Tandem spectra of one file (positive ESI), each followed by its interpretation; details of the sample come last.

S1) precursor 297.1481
87.0807:3[C5H11O+] 99.0793:8[C6H11O+] 107.0462:8 131.0482:16[C9H7O+] 132.0549:6 133.0656:28 149.0575:6 151.0415:4 159.0828:4 173.1352:3 177.0927:5 183.0861:6 199.0732:15 200.0840:6 211.0763:24 212.0844:9 223.0759:8 225.0853:11 227.0743:4 237.0913:27[C16H13O2+] 238.0993:9 239.2309:3 246.1072:3 250.0984:4 251.1136:4 253.1208:5[C17H17O2+] 261.1248:4 261.1884:4 277.1597:6 278.1597:6 279.1373:80[C19H19O2+] 279.1960:6 280.1416:25 295.1613:6 295.1911:3 297.1482:100[C19H21O3+ precursor]
ID: Composition C19H21O3+; not identified further. This scan alone may not settle the call. (p = 0.97). It comes off at 3.3 min.
Chance of each structure for C19H20O3 [M+H]+: Cryptotanshinone, CC1COC2=C1C(=O)C(=O)c1c2ccc2c1CCCC2(C)C 20% | not listed 80%

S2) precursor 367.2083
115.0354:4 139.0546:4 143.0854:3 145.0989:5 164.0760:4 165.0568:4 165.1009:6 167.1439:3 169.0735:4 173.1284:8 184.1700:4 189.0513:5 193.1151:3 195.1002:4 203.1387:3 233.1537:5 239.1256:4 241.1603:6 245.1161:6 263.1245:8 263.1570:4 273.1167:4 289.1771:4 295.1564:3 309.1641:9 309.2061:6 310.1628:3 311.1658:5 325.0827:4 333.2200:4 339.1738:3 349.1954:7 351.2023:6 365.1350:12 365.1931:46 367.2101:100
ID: Best ion formula, uncertain: C18H32NaO6+. This scan alone may not settle the call. It comes off at 3.2 min.

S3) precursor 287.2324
184.1692:100[C11H22NO+] 185.1743:11 287.2327:26[C15H31N2O3+ precursor]
ID: Likely formula C15H30N2O3 ([M+H]+, ion C15H31N2O3+). This scan alone may not settle the call. (p = 0.77). It comes off at 3.2 min.
Chance of each structure for C15H30N2O3 [M+H]+: carboxymethyl-dimethyl-[3-(octanoylamino)propyl]azanium, CCCCCCCC(=O)NCCC[N+](C)(C)CC(=O)[O-] 42% | not listed 58%

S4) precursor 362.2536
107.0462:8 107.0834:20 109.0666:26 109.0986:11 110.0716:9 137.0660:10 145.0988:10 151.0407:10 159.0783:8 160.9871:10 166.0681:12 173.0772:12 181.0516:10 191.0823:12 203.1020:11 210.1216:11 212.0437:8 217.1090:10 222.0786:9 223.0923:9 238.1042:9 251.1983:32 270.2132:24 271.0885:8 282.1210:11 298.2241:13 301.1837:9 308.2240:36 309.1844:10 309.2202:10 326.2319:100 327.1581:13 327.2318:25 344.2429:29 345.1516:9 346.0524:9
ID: Best ion formula, uncertain: C18H36NO6+. This scan alone may not settle the call. It comes off at 3.3 min.

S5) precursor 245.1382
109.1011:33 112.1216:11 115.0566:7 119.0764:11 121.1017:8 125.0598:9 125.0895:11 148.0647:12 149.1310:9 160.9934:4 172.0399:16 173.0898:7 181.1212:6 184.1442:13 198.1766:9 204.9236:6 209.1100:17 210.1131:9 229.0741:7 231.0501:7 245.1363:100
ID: Best ion formula, uncertain: C12H21O5+. This scan alone may not settle the call. It comes off at 3.2 min.

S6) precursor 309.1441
95.0503:4 107.0824:2 121.0383:5[C6H5N2O+] 170.0572:1 175.0990:2 181.1160:2 205.1230:1 210.1632:2 213.0885:1 215.1470:2 235.1709:1 273.1226:7[C15H17N2O3+] 275.1975:2 288.0663:2 291.1330:70[C15H19N2O4+] 291.2016:2 292.1360:10 292.2015:2 293.1726:3 307.1387:3 307.1904:2 309.1440:100[C15H21N2O5+ precursor]
ID: Best ion formula, uncertain: C15H21N2O5+. This spectrum alone may not be enough to confirm it. (p = 0.65). It comes off at 3.2 min.

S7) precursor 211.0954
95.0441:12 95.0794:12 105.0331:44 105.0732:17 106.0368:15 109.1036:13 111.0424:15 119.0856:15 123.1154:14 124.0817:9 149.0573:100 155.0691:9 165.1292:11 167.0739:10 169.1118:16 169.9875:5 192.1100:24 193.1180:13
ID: Best ion formula, uncertain: C11H15O4+. This scan alone may not settle the call. Some main peaks are unassigned, so the spectrum may be mixed. It comes off at 3.3 min.

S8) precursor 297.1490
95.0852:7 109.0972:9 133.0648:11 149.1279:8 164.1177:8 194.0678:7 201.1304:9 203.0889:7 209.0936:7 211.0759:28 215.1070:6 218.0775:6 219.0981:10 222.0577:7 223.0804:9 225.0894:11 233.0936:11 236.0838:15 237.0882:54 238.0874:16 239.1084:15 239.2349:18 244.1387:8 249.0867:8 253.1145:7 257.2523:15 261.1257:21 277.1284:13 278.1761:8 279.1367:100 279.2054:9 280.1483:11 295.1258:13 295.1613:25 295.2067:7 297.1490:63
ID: Composition C19H21O3+; not identified further. This scan alone may not settle the call. It comes off at 3.2 min.

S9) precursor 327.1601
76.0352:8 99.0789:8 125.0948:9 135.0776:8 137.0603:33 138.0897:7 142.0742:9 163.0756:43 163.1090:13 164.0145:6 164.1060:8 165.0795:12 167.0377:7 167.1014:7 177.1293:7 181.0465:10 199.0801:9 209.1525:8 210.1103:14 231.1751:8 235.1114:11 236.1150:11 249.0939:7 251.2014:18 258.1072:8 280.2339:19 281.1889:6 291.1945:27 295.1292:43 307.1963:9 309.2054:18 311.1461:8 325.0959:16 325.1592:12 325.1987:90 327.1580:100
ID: Best ion formula, uncertain: C20H23O4+. This scan alone may not settle the call. Some main peaks are unassigned, so the spectrum may be mixed. It comes off at 3.3 min.

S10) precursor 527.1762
181.0487:100[C9H9O4+] 182.0516:7 185.0806:20[C9H13O4+] 186.0804:2 199.0600:10[C9H11O5+] 325.0917:6[C15H17O8+] 343.1013:17[C15H19O9+] 344.1047:3
ID: [M+H]+ of C24H30O13; a weak lead is COc1cc(C(=O)OCC2OC(Oc3cc(OC)c(OC)c(OC)c3)C(O)C(O)C2O)cc(OC)c1O or something close to it. (p = 0.53). It comes off at 3.2 min.
Chance of each structure for C24H30O13 [M+H]+: COc1cc(C(=O)OCC2OC(Oc3cc(OC)c(OC)c(OC)c3)C(O)C(O)C2O)cc(OC)c1O 12% | COc1cc(OC)c(OC2OC(COC(=O)c3cc(OC)c(O)c(OC)c3)C(O)C(O)C2O)c(OC)c1 (in silico) 4% | not listed 84%

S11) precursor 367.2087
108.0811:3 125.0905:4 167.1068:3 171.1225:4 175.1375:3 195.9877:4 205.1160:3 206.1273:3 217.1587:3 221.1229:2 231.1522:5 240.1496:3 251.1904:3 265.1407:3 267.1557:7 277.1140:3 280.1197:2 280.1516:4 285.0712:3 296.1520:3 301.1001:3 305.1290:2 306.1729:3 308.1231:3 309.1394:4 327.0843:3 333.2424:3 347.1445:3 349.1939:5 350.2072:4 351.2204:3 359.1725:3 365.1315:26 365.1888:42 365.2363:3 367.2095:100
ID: Best ion formula, uncertain: C18H32NaO6+. This scan alone may not settle the call. It comes off at 3.2 min.

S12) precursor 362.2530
95.0840:4 97.0646:2 99.0426:3 99.0798:3 109.1018:4 123.1153:3 137.0589:16[C8H9O2+] 138.0614:2 163.0764:13 165.0643:3 167.0688:3 173.1316:2 176.0719:2 181.0516:2 195.1749:2 215.1782:8[C16H23+] 233.1920:11 242.1373:3 249.1073:2 251.1992:26[C16H27O2+] 252.2006:2 268.1841:3 269.2061:6 280.2252:2 295.1339:10 308.2230:24 309.2247:6 326.2320:100[C18H32NO4+] 327.1589:6 327.2345:18 328.1636:4 344.2414:19[C18H34NO5+] 345.2481:7 362.2554:10[C18H36NO6+ precursor]
ID: Likely formula C18H35NO6 ([M+H]+, ion C18H36NO6+). This scan alone may not settle the call. (p = 0.92). It comes off at 3.3 min.
Chance of each structure for C18H35NO6 [M+H]+: O=C(O)CNC(=O)CCCCCCCC(O)C(O)CCCCCCO (in silico) 17% | not listed 83%

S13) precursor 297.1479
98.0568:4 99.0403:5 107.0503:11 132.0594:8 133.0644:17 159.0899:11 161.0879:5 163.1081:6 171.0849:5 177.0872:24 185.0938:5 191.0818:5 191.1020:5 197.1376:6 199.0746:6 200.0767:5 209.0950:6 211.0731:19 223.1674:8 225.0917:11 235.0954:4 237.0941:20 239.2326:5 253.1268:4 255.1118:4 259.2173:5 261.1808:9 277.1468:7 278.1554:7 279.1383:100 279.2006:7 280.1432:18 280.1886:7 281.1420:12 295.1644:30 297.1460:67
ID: Best ion formula, uncertain: C19H21O3+. It comes off at 3.3 min.

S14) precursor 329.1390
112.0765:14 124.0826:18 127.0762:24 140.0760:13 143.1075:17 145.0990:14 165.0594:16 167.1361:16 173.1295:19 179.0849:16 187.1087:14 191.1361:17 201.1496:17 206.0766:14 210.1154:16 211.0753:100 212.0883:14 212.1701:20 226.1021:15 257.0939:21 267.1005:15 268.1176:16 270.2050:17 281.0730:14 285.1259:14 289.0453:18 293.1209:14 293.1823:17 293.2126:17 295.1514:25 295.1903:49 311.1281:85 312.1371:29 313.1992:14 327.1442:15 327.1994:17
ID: Composition C19H21O5+; not identified further. This scan alone may not settle the call. Some main peaks are unassigned, so the spectrum may be mixed. It comes off at 3.2 min.

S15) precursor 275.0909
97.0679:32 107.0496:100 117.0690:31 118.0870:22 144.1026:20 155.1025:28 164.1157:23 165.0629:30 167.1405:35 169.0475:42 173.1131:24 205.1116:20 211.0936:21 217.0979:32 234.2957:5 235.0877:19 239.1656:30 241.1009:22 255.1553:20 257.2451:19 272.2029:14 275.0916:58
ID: [M+H]+ of C15H14O5; a weak lead is phloretin, O=C(CCc1ccc(O)cc1)c1c(O)cc(O)cc1O or something close to it. Some main peaks are unassigned, so the spectrum may be mixed. It comes off at 3.2 min.

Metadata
Species: Homo sapiens
Instrument: maXis
Preparation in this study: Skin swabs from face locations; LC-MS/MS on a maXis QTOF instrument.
Sample: material: facial skin swab; treatment: Colgate facial cleanser; time: day 1, 8 hours after first use
Data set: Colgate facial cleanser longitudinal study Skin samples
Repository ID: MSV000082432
